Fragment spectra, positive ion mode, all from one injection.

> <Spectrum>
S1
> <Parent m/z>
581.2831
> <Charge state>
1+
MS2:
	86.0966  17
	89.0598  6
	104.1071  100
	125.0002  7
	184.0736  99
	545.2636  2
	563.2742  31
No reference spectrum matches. Tentative formulas, best first: C30H42N2NaO8+ (score 0.80, explains 93%). The first would be C30H42N2O8 as [M+Na]+. If C30H42N2NaO8+: main product ions: 563.2742 C30H40N2NaO7+, 184.0736 C10H11NNaO+, 104.1071 C5H14NO+, 86.0966 C5H12N+. Losses from the precursor: H2O to 563.2742. tR 5.7 min.

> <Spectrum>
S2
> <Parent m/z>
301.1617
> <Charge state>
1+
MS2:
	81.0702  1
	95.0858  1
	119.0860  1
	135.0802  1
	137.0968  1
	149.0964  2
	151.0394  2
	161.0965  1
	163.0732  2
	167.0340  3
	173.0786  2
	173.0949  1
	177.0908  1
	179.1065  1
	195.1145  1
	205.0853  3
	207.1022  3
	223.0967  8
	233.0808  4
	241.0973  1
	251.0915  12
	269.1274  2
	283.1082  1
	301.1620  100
Tentative composition C13H26NaO6+. This ion alone may not settle the call. tR 5.8 min.

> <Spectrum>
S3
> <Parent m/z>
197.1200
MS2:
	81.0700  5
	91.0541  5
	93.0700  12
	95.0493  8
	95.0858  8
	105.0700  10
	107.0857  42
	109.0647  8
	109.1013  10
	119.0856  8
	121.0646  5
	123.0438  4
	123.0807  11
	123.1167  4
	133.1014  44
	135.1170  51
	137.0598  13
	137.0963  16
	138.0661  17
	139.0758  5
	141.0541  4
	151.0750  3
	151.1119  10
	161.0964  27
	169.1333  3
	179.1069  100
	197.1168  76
Likely formula C11H16O3 ([M+H]+, ion C11H17O3+). Confidence 0.85. tR 5.8 min.
Ranked candidates for C11H16O3 [M+H]+: Loliolide, CC1(C)CC(O)CC2(C)OC(=O)C=C12 (29%); something else (71%)
Assigned peaks: m/z 81.0700 C6H9+; m/z 91.0541 C7H7+; m/z 93.0700 C7H9+; m/z 95.0493 C6H7O+; m/z 95.0858 C7H11+; m/z 105.0700 C8H9+ (C3H8O3 lost); m/z 107.0857 C8H11+ (C3H6O3 lost); m/z 109.0647 C7H9O+ (C4H8O2 lost); m/z 109.1013 C8H13+ (C3H4O3 lost); m/z 119.0856 C9H11+ (C2H6O3 lost); m/z 121.0646 C8H9O+ (C3H8O2 lost); m/z 123.0807 C8H11O+ (C3H6O2 lost); m/z 133.1014 C10H13+ (CH2O2 + H2O lost); m/z 135.1170 C10H15+ (CH2O3 lost); m/z 137.0598 C8H9O2+ (C3H8O lost); m/z 137.0963 C9H13O+ (C2H4O2 lost); m/z 139.0758 C8H11O2+ (C3H6O lost); m/z 151.1119 C10H15O+ (CH2O2 lost); m/z 161.0964 C11H13O+ (2 H2O lost); m/z 179.1069 C11H15O2+ (H2O lost); m/z 197.1168 C11H17O3+ (precursor)

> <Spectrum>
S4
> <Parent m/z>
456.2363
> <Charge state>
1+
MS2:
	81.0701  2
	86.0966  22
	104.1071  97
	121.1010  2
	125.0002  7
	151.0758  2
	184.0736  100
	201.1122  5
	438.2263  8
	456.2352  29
Tentatively the lipid LPC 11:1;O2 (C19H38NO9P, [M+H]+). Confidence 0.91. tR 5.8 min.
Assigned peaks: m/z 86.0966 C5H12N+; m/z 104.1071 C5H14NO+; m/z 125.0002 C2H6O4P+; m/z 184.0736 C5H15NO4P+; m/z 201.1122 C10H17O4+; m/z 438.2263 C19H37NO8P+ (H2O lost); m/z 456.2352 C19H39NO9P+ (precursor)

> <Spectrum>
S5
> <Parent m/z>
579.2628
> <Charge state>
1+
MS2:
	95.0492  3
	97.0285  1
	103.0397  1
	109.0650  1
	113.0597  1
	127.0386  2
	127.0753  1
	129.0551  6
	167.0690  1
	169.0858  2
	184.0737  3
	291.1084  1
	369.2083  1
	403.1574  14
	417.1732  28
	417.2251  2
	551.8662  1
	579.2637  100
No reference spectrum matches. Tentative formulas, best first: C30H43O9S+ (score 0.09, explains 92%). Fragments with one fitting formula: 129.0551 C6H9O3+, 95.0492 C6H7O+. tR 5.9 min.

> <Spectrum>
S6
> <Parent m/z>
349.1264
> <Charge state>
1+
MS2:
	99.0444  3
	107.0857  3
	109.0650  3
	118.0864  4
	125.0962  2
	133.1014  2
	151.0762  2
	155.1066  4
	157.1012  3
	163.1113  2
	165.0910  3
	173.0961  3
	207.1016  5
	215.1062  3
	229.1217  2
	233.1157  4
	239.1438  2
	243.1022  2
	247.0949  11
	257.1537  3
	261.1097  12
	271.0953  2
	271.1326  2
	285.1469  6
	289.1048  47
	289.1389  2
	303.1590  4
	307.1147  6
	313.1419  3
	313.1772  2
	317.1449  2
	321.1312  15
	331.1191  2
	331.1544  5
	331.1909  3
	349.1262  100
Likely formula C16H22O7 ([M+Na]+, ion C16H22NaO7+). Confidence 0.84. tR 5.9 min.
Ranked candidates for C16H22O7 [M+Na]+: (3,5-diacetyloxy-7-hydroxy-1-adamantyl) acetate, CC(=O)OC12CC3(O)CC(OC(C)=O)(C1)CC(OC(C)=O)(C3)C2 (6%); CC=CC1OC2CC(C)OC(=O)C2C(OC(C)=O)C1OC(C)=O (4%); CC(=O)OCC1OC2C(OC(C)=O)OC3CC14CCCCC24O3 (4%); something else (86%)
Assigned peaks: m/z 99.0444 C5H7O2+; m/z 107.0857 C8H11+; m/z 109.0650 C7H9O+; m/z 155.1066 C9H15O2+; m/z 157.1012 C12H13+; m/z 165.0910 C10H13O2+; m/z 173.0961 C12H13O+; m/z 207.1016 C12H15O3+; m/z 215.1062 C14H15O2+; m/z 233.1157 C12H18NaO3+; m/z 247.0949 C12H16NaO4+; m/z 261.1097 C13H18NaO4+ (C3H4O3 lost); m/z 289.1048 C14H18NaO5+ (C2H4O2 lost); m/z 307.1147 C14H20NaO6+ (C2H2O lost); m/z 321.1312 C15H22NaO6+ (CO lost); m/z 349.1262 C16H22NaO7+ (precursor)

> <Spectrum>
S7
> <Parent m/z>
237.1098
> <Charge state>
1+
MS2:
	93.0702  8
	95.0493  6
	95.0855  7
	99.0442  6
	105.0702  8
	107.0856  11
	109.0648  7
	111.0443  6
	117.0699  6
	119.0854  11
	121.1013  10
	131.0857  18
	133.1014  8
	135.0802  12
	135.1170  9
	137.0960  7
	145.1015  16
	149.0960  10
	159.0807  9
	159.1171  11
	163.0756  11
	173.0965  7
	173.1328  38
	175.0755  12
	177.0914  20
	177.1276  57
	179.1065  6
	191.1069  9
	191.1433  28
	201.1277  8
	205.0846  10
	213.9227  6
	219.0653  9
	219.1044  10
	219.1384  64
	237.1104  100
Tentative composition C11H18NaO4+. tR 5.9 min.

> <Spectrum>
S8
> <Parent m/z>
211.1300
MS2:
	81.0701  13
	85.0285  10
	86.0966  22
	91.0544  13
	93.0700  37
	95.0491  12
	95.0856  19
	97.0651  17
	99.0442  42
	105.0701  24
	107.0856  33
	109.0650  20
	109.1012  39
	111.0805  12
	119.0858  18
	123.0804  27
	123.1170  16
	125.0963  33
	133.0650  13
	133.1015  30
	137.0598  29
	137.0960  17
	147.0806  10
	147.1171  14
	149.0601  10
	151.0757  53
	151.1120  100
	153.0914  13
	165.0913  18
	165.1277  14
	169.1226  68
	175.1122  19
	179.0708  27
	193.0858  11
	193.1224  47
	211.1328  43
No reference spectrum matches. No confident formula. Fragments with one fitting formula: 169.1226 C10H17O2+, 86.0966 C5H12N+. Commonly read as 86.0966 (leucine or isoleucine immonium), though other structures fit. tR 5.9 min.

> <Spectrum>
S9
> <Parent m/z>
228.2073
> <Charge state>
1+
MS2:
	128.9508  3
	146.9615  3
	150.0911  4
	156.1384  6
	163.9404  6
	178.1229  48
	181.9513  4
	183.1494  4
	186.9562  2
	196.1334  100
Tentative composition C12H26N3O+. This scan alone may not settle the call. Some main peaks are unassigned, so the spectrum may be mixed. tR 6.0 min.

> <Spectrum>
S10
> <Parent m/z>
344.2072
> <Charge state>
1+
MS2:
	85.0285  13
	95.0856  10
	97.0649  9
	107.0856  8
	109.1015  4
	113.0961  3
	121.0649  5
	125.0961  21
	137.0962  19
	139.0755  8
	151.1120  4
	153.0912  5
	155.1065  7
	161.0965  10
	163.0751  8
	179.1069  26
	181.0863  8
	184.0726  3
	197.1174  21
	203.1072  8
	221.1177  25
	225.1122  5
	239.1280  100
Likely formula C17H26O6 ([M+NH4]+, ion C17H30NO6+). Confidence 0.79. tR 6.0 min.
Assigned peaks: m/z 85.0285 C4H5O2+; m/z 95.0856 C7H11+; m/z 97.0649 C6H9O+; m/z 107.0856 C8H11+; m/z 121.0649 C8H9O+; m/z 125.0961 C8H13O+; m/z 137.0962 C9H13O+; m/z 139.0755 C8H11O2+; m/z 153.0912 C9H13O2+; m/z 155.1065 C9H15O2+; m/z 161.0965 C11H13O+; m/z 163.0751 C10H11O2+; m/z 179.1069 C11H15O2+; m/z 181.0863 C10H13O3+; m/z 197.1174 C11H17O3+; m/z 225.1122 C12H17O4+; m/z 239.1280 C13H19O4+

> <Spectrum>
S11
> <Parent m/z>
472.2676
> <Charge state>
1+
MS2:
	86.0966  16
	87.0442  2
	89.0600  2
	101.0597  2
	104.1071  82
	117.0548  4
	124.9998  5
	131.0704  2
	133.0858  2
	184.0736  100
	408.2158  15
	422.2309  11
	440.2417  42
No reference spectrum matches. Tentative formulas, best first: C20H43NO9P+ (score 0.43, explains 100%); C25H39NNaO6+ (score 0.12, explains 100%). Losses from the precursor: CH4O to 440.2417. Fragments with one fitting formula: 104.1071 C5H14NO+, 86.0966 C5H12N+. Commonly read as 104.1071 (choline), though other structures fit. tR 6.0 min.

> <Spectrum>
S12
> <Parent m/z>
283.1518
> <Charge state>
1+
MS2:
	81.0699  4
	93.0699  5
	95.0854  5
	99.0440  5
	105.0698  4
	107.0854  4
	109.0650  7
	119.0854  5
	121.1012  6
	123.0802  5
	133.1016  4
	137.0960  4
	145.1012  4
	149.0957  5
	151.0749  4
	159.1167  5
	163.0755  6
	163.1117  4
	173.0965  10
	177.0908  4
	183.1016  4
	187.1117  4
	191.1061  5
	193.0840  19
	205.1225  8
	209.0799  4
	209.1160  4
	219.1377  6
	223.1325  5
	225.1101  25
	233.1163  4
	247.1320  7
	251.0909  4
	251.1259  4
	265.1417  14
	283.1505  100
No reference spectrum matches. Tentative formulas, best first: C13H24NaO5+ (score 0.50, explains 87%). Losses from the precursor: H2O to 265.1417, CH4O to 251.1259. Fragments with one fitting formula: 159.1167 C12H15+, 145.1012 C11H13+, 133.1016 C10H13+, 121.1012 C9H13+, 119.0854 C9H11+, 107.0854 C8H11+, 105.0698 C8H9+, 95.0854 C7H11+, 93.0699 C7H9+, 81.0699 C6H9+. tR 6.0 min.

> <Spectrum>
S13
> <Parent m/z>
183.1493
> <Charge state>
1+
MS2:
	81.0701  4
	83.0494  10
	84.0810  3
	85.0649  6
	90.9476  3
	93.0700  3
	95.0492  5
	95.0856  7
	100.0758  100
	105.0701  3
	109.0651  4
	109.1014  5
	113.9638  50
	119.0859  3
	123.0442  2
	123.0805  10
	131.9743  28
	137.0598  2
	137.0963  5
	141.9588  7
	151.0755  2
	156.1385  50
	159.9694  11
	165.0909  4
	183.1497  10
Likely formula C10H18N2O ([M+H]+, ion C10H19N2O+). Confidence 0.80. tR 6.0 min.
Assigned peaks: m/z 83.0494 C5H7O+; m/z 85.0649 C5H9O+ (C5H10N2 lost); m/z 95.0492 C6H7O+ (C4H12N2 lost); m/z 95.0856 C7H11+ (C3H8N2O lost); m/z 100.0758 C5H10NO+ (C5H9N lost); m/z 109.1014 C8H13+ (C2H6N2O lost); m/z 123.0805 C8H11O+ (C2H8N2 lost); m/z 137.0963 C9H13O+ (CH6N2 lost); m/z 156.1385 C9H18NO+ (HCN lost); m/z 183.1497 C10H19N2O+ (precursor)

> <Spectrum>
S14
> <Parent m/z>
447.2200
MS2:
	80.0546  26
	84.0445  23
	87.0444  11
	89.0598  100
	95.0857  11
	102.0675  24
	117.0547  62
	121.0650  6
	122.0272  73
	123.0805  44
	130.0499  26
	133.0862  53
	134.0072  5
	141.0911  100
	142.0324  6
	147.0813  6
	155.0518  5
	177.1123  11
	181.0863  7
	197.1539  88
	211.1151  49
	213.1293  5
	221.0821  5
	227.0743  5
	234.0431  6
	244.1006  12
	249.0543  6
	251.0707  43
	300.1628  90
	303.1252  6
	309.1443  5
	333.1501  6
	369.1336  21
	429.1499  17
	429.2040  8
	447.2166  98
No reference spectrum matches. No confident formula. Fragments with one fitting formula: 141.0911 C8H13O2+, 133.0862 C6H13O3+, 130.0499 C5H8NO3+, 123.0805 C8H11O+, 121.0650 C8H9O+, 117.0547 C5H9O3+, 95.0857 C7H11+, 89.0598 C4H9O2+, 87.0444 C4H7O2+, 84.0445 C4H6NO+. Commonly read as 133.0862 (polyethylene glycol unit), 89.0598 (polyethylene glycol unit), 84.0445 (glutamate or glutamine fragment), though other structures fit. tR 6.1 min.

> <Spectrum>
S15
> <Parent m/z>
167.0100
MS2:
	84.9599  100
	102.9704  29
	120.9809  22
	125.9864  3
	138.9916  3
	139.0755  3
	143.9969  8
Reads as calcium adduct ion (CaC3H8N2O2Na+). Confidence 0.86. tR 6.1 min.

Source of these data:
Species: Pseudo-nitzschia delicatissima
MS platform: Q-Exactive
Extract: unfiltered
Material: culture dissolved organic matter
Project: Pseudonitzschia Metabolomes
Tags: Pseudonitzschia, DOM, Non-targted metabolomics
